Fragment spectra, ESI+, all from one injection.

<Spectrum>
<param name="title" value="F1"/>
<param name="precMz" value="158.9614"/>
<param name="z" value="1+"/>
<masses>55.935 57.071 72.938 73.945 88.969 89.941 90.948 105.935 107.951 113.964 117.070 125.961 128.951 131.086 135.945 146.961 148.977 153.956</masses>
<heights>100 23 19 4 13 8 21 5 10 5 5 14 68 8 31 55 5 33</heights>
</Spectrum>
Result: Likely inorganic or metal-containing ion. It comes off at 2.2 min.

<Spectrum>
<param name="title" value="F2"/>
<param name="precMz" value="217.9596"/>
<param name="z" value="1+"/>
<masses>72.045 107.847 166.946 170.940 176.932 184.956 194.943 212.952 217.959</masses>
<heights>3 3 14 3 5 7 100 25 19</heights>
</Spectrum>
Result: Likely inorganic or metal-containing ion. It comes off at 2.2 min.

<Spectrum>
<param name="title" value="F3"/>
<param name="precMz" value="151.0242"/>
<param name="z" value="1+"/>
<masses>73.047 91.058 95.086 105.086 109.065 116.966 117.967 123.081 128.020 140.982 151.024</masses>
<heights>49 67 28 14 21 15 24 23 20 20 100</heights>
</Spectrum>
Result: No confident match or formula. It comes off at 2.2 min.

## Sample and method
Species: Nodularia sphaerocarpa PCC 7804
MS platform: Q Exactive HF
Material: cell pellet
Extract: methanol-water (4:1)
Method: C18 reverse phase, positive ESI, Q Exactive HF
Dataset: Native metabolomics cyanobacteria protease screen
